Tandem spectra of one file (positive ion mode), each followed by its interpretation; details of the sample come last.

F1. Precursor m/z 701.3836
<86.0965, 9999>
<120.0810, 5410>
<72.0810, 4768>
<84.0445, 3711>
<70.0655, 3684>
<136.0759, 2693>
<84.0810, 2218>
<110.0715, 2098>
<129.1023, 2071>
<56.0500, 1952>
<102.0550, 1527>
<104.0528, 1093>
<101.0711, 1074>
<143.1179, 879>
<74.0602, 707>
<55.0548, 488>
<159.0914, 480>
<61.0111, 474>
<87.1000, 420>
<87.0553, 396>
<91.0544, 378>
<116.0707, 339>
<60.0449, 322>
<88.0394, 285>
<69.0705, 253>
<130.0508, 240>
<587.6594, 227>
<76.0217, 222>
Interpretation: Small ions: 143.1179 C7H15N2O+, 136.0759 C8H10NO+, 129.1023 C6H13N2O+, 120.0810 C8H10N+, 110.0715 C5H8N3+, 102.0550 C4H8NO2+, 101.0711 C4H9N2O+, 86.0965 C5H12N+, 84.0810 C5H10N+, 84.0445 C4H6NO+, 74.0602 C3H8NO+, 72.0810 C4H10N+, 70.0655 C4H8N+, 56.0500 C3H6N+. Commonly read as 136.0759 (tyrosine immonium), 120.0810 (phenylalanine immonium), 110.0715 (histidine immonium), though other structures fit. Observed at 5.1 min.

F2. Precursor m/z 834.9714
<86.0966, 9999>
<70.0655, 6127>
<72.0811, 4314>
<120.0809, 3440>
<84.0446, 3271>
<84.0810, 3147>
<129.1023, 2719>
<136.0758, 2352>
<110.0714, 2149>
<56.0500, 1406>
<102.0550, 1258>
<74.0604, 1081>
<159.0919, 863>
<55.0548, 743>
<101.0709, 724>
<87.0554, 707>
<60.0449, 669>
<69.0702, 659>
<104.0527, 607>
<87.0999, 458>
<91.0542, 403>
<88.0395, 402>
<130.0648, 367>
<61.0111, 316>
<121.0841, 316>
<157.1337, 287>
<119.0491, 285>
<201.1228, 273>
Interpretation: Small ions: 159.0919 C10H11N2+, 136.0758 C8H10NO+, 129.1023 C6H13N2O+, 120.0809 C8H10N+, 110.0714 C5H8N3+, 102.0550 C4H8NO2+, 101.0709 C4H9N2O+, 87.0554 C3H7N2O+, 86.0966 C5H12N+, 84.0810 C5H10N+, 84.0446 C4H6NO+, 74.0604 C3H8NO+, 72.0811 C4H10N+, 70.0655 C4H8N+, 69.0702 C5H9+, 60.0449 C2H6NO+, 56.0500 C3H6N+, 55.0548 C4H7+. Commonly read as 136.0758 (tyrosine immonium), 120.0809 (phenylalanine immonium), 110.0714 (histidine immonium), though other structures fit. Observed at 4.9 min.

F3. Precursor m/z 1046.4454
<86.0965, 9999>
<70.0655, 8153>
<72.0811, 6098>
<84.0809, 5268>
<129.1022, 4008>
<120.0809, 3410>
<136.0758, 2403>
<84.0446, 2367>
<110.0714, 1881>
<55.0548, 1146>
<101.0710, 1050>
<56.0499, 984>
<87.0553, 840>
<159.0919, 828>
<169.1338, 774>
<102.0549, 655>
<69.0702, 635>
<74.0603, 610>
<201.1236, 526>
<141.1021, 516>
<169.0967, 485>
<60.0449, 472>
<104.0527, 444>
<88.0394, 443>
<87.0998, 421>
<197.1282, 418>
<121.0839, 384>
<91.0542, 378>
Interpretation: Small ions: 169.1338 C9H17N2O+, 159.0919 C10H11N2+, 136.0758 C8H10NO+, 129.1022 C6H13N2O+, 120.0809 C8H10N+, 110.0714 C5H8N3+, 102.0549 C4H8NO2+, 101.0710 C4H9N2O+, 87.0553 C3H7N2O+, 86.0965 C5H12N+, 84.0809 C5H10N+, 84.0446 C4H6NO+, 74.0603 C3H8NO+, 72.0811 C4H10N+, 70.0655 C4H8N+, 69.0702 C5H9+, 56.0499 C3H6N+, 55.0548 C4H7+. Commonly read as 136.0758 (tyrosine immonium), 120.0809 (phenylalanine immonium), 110.0714 (histidine immonium), though other structures fit. Observed at 4.6 min.

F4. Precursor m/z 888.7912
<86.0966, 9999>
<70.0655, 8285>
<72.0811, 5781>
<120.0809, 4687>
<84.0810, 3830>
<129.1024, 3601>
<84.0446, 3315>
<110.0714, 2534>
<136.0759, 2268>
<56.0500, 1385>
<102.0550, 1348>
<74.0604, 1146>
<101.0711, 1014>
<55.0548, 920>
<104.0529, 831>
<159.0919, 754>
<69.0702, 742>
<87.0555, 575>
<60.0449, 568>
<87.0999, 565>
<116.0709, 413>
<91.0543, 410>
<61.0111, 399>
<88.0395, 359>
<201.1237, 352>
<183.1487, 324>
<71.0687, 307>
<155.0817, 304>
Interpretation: Small ions: 159.0919 C10H11N2+, 136.0759 C8H10NO+, 129.1024 C6H13N2O+, 120.0809 C8H10N+, 110.0714 C5H8N3+, 102.0550 C4H8NO2+, 101.0711 C4H9N2O+, 87.0555 C3H7N2O+, 86.0966 C5H12N+, 84.0810 C5H10N+, 84.0446 C4H6NO+, 74.0604 C3H8NO+, 72.0811 C4H10N+, 70.0655 C4H8N+, 69.0702 C5H9+, 60.0449 C2H6NO+, 56.0500 C3H6N+, 55.0548 C4H7+. Commonly read as 136.0759 (tyrosine immonium), 120.0809 (phenylalanine immonium), 110.0714 (histidine immonium), though other structures fit. Observed at 4.9 min.

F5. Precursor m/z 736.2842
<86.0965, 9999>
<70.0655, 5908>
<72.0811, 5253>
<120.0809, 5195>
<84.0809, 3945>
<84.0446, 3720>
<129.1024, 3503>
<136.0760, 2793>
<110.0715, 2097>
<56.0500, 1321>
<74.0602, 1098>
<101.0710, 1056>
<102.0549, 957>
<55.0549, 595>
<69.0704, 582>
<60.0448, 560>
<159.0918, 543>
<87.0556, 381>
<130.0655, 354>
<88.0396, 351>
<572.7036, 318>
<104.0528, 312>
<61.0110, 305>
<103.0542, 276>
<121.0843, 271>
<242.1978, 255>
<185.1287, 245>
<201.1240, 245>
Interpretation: Small ions: 159.0918 C10H11N2+, 136.0760 C8H10NO+, 129.1024 C6H13N2O+, 120.0809 C8H10N+, 110.0715 C5H8N3+, 102.0549 C4H8NO2+, 101.0710 C4H9N2O+, 86.0965 C5H12N+, 84.0809 C5H10N+, 84.0446 C4H6NO+, 74.0602 C3H8NO+, 72.0811 C4H10N+, 70.0655 C4H8N+, 69.0704 C5H9+, 60.0448 C2H6NO+, 56.0500 C3H6N+, 55.0549 C4H7+. Commonly read as 136.0760 (tyrosine immonium), 120.0809 (phenylalanine immonium), 110.0715 (histidine immonium), though other structures fit. Observed at 5.0 min.

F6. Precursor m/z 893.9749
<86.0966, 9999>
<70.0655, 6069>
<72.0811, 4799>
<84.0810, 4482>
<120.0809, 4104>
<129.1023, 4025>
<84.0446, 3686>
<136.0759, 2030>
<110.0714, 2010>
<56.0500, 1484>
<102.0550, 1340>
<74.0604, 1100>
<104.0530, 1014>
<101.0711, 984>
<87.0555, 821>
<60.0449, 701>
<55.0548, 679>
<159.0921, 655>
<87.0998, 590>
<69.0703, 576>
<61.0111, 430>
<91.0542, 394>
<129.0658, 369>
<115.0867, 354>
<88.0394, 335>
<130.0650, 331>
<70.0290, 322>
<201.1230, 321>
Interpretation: Small ions: 159.0921 C10H11N2+, 136.0759 C8H10NO+, 129.1023 C6H13N2O+, 120.0809 C8H10N+, 110.0714 C5H8N3+, 102.0550 C4H8NO2+, 101.0711 C4H9N2O+, 87.0555 C3H7N2O+, 86.0966 C5H12N+, 84.0810 C5H10N+, 84.0446 C4H6NO+, 74.0604 C3H8NO+, 72.0811 C4H10N+, 70.0655 C4H8N+, 69.0703 C5H9+, 60.0449 C2H6NO+, 56.0500 C3H6N+, 55.0548 C4H7+. Commonly read as 136.0759 (tyrosine immonium), 120.0809 (phenylalanine immonium), 110.0714 (histidine immonium), though other structures fit. Observed at 4.9 min.

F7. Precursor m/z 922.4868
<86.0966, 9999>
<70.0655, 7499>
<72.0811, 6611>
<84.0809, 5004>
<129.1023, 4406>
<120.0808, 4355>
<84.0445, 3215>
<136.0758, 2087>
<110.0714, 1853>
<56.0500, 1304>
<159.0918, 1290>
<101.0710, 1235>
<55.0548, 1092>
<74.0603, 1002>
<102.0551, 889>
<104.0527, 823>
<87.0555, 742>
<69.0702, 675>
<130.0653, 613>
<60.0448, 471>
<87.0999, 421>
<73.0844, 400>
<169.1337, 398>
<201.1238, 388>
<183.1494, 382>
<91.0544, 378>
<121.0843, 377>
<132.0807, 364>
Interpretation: Small ions: 159.0918 C10H11N2+, 136.0758 C8H10NO+, 130.0653 C9H8N+, 129.1023 C6H13N2O+, 120.0808 C8H10N+, 110.0714 C5H8N3+, 102.0551 C4H8NO2+, 101.0710 C4H9N2O+, 87.0555 C3H7N2O+, 86.0966 C5H12N+, 84.0809 C5H10N+, 84.0445 C4H6NO+, 74.0603 C3H8NO+, 72.0811 C4H10N+, 70.0655 C4H8N+, 69.0702 C5H9+, 56.0500 C3H6N+, 55.0548 C4H7+. Commonly read as 136.0758 (tyrosine immonium), 120.0808 (phenylalanine immonium), 110.0714 (histidine immonium), though other structures fit. Observed at 4.7 min.

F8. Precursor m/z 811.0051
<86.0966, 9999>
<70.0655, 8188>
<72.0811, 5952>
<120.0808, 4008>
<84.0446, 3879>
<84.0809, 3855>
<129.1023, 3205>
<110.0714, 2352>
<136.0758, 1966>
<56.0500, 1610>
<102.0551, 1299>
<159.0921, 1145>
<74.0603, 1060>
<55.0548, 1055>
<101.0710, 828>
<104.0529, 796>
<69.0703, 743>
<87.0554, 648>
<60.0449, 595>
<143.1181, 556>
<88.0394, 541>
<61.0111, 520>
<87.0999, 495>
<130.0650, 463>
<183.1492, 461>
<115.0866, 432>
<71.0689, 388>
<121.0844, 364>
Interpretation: Small ions: 159.0921 C10H11N2+, 143.1181 C7H15N2O+, 136.0758 C8H10NO+, 129.1023 C6H13N2O+, 120.0808 C8H10N+, 110.0714 C5H8N3+, 102.0551 C4H8NO2+, 101.0710 C4H9N2O+, 88.0394 C3H6NO2+, 87.0554 C3H7N2O+, 86.0966 C5H12N+, 84.0809 C5H10N+, 84.0446 C4H6NO+, 74.0603 C3H8NO+, 72.0811 C4H10N+, 70.0655 C4H8N+, 69.0703 C5H9+, 60.0449 C2H6NO+, 56.0500 C3H6N+, 55.0548 C4H7+. Commonly read as 136.0758 (tyrosine immonium), 120.0808 (phenylalanine immonium), 110.0714 (histidine immonium), though other structures fit. Observed at 4.8 min.

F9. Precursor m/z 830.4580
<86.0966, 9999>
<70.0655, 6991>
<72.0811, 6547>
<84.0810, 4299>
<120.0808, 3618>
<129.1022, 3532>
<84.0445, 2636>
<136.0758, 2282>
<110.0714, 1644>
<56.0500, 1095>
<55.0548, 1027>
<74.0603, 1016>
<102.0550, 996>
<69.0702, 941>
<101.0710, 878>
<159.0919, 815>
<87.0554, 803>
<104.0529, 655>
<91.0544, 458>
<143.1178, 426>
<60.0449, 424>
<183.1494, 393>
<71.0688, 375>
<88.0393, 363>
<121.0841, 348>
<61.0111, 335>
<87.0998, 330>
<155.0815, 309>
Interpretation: Small ions: 159.0919 C10H11N2+, 136.0758 C8H10NO+, 129.1022 C6H13N2O+, 120.0808 C8H10N+, 110.0714 C5H8N3+, 102.0550 C4H8NO2+, 101.0710 C4H9N2O+, 87.0554 C3H7N2O+, 86.0966 C5H12N+, 84.0810 C5H10N+, 84.0445 C4H6NO+, 74.0603 C3H8NO+, 72.0811 C4H10N+, 70.0655 C4H8N+, 69.0702 C5H9+, 56.0500 C3H6N+, 55.0548 C4H7+. Commonly read as 136.0758 (tyrosine immonium), 120.0808 (phenylalanine immonium), 110.0714 (histidine immonium), though other structures fit. Observed at 4.7 min.

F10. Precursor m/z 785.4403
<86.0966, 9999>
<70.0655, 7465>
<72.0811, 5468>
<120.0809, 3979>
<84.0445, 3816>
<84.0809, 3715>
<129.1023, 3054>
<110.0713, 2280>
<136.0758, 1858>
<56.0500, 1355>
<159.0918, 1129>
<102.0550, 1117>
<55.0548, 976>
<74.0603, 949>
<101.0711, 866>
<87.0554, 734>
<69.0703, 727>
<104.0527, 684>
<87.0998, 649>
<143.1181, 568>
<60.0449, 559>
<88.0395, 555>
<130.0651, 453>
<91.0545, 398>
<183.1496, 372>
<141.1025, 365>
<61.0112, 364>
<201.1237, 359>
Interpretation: Small ions: 159.0918 C10H11N2+, 143.1181 C7H15N2O+, 136.0758 C8H10NO+, 129.1023 C6H13N2O+, 120.0809 C8H10N+, 110.0713 C5H8N3+, 102.0550 C4H8NO2+, 101.0711 C4H9N2O+, 88.0395 C3H6NO2+, 87.0554 C3H7N2O+, 86.0966 C5H12N+, 84.0809 C5H10N+, 84.0445 C4H6NO+, 74.0603 C3H8NO+, 72.0811 C4H10N+, 70.0655 C4H8N+, 69.0703 C5H9+, 60.0449 C2H6NO+, 56.0500 C3H6N+, 55.0548 C4H7+. Commonly read as 136.0758 (tyrosine immonium), 120.0809 (phenylalanine immonium), 110.0713 (histidine immonium), though other structures fit. Observed at 4.9 min.

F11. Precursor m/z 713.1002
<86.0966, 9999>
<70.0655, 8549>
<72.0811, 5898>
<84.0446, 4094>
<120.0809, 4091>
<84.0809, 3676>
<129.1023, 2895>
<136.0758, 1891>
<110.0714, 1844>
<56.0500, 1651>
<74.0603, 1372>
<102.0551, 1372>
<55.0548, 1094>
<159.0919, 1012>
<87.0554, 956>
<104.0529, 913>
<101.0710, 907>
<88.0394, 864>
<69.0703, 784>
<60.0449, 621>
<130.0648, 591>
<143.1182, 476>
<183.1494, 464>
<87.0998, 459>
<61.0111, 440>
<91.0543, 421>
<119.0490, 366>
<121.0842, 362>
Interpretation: Small ions: 159.0919 C10H11N2+, 136.0758 C8H10NO+, 130.0648 C9H8N+, 129.1023 C6H13N2O+, 120.0809 C8H10N+, 110.0714 C5H8N3+, 102.0551 C4H8NO2+, 101.0710 C4H9N2O+, 88.0394 C3H6NO2+, 87.0554 C3H7N2O+, 86.0966 C5H12N+, 84.0809 C5H10N+, 84.0446 C4H6NO+, 74.0603 C3H8NO+, 72.0811 C4H10N+, 70.0655 C4H8N+, 69.0703 C5H9+, 60.0449 C2H6NO+, 56.0500 C3H6N+, 55.0548 C4H7+. Commonly read as 136.0758 (tyrosine immonium), 120.0809 (phenylalanine immonium), 110.0714 (histidine immonium), though other structures fit. Observed at 4.9 min.

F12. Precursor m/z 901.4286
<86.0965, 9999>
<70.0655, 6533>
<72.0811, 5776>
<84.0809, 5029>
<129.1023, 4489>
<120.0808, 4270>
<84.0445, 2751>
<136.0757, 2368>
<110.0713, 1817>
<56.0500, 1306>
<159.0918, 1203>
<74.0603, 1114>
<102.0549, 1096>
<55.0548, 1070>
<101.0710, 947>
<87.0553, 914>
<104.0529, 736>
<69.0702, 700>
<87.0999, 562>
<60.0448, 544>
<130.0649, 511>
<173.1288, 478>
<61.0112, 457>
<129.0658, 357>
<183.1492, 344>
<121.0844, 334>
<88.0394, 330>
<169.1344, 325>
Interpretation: Small ions: 159.0918 C10H11N2+, 136.0757 C8H10NO+, 130.0649 C9H8N+, 129.1023 C6H13N2O+, 120.0808 C8H10N+, 110.0713 C5H8N3+, 102.0549 C4H8NO2+, 101.0710 C4H9N2O+, 87.0553 C3H7N2O+, 86.0965 C5H12N+, 84.0809 C5H10N+, 84.0445 C4H6NO+, 74.0603 C3H8NO+, 72.0811 C4H10N+, 70.0655 C4H8N+, 69.0702 C5H9+, 60.0448 C2H6NO+, 56.0500 C3H6N+, 55.0548 C4H7+. Commonly read as 136.0757 (tyrosine immonium), 120.0808 (phenylalanine immonium), 110.0713 (histidine immonium), though other structures fit. Observed at 4.7 min.

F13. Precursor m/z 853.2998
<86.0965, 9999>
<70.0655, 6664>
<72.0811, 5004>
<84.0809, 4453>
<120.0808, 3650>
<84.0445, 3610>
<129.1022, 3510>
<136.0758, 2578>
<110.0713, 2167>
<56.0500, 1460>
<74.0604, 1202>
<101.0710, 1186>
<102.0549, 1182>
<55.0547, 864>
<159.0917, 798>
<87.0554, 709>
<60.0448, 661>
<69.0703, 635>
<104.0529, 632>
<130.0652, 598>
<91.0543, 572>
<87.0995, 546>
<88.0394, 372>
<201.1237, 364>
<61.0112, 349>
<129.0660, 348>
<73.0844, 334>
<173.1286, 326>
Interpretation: Small ions: 159.0917 C10H11N2+, 136.0758 C8H10NO+, 130.0652 C9H8N+, 129.1022 C6H13N2O+, 120.0808 C8H10N+, 110.0713 C5H8N3+, 102.0549 C4H8NO2+, 101.0710 C4H9N2O+, 91.0543 C7H7+, 87.0554 C3H7N2O+, 86.0965 C5H12N+, 84.0809 C5H10N+, 84.0445 C4H6NO+, 74.0604 C3H8NO+, 72.0811 C4H10N+, 70.0655 C4H8N+, 69.0703 C5H9+, 60.0448 C2H6NO+, 56.0500 C3H6N+, 55.0547 C4H7+. Commonly read as 136.0758 (tyrosine immonium), 120.0808 (phenylalanine immonium), 110.0713 (histidine immonium), though other structures fit. Observed at 4.8 min.

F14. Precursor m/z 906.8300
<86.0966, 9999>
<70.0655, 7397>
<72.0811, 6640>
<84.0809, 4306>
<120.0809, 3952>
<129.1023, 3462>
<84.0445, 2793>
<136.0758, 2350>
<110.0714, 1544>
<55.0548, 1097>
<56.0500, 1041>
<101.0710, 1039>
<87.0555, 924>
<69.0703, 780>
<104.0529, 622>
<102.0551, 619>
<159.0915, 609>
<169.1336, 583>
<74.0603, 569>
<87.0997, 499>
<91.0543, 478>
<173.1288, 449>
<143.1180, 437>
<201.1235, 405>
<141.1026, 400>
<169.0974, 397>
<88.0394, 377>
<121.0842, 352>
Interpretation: Small ions: 169.1336 C9H17N2O+, 159.0915 C10H11N2+, 136.0758 C8H10NO+, 129.1023 C6H13N2O+, 120.0809 C8H10N+, 110.0714 C5H8N3+, 102.0551 C4H8NO2+, 101.0710 C4H9N2O+, 87.0555 C3H7N2O+, 86.0966 C5H12N+, 84.0809 C5H10N+, 84.0445 C4H6NO+, 74.0603 C3H8NO+, 72.0811 C4H10N+, 70.0655 C4H8N+, 69.0703 C5H9+, 56.0500 C3H6N+, 55.0548 C4H7+. Commonly read as 136.0758 (tyrosine immonium), 120.0809 (phenylalanine immonium), 110.0714 (histidine immonium), though other structures fit. Observed at 4.6 min.

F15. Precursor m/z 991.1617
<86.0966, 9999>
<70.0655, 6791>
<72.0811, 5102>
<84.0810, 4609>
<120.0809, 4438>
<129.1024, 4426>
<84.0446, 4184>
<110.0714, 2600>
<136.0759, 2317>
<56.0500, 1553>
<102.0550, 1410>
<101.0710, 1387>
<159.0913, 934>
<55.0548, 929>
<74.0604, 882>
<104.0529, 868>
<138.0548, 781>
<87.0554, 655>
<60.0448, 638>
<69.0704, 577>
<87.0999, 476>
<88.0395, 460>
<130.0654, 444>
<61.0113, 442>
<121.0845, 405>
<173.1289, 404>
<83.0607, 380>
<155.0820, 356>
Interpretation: Small ions: 159.0913 C10H11N2+, 136.0759 C8H10NO+, 129.1024 C6H13N2O+, 120.0809 C8H10N+, 110.0714 C5H8N3+, 102.0550 C4H8NO2+, 101.0710 C4H9N2O+, 87.0554 C3H7N2O+, 86.0966 C5H12N+, 84.0810 C5H10N+, 84.0446 C4H6NO+, 74.0604 C3H8NO+, 72.0811 C4H10N+, 70.0655 C4H8N+, 69.0704 C5H9+, 60.0448 C2H6NO+, 56.0500 C3H6N+, 55.0548 C4H7+. Commonly read as 136.0759 (tyrosine immonium), 120.0809 (phenylalanine immonium), 110.0714 (histidine immonium), though other structures fit. Observed at 5.0 min.
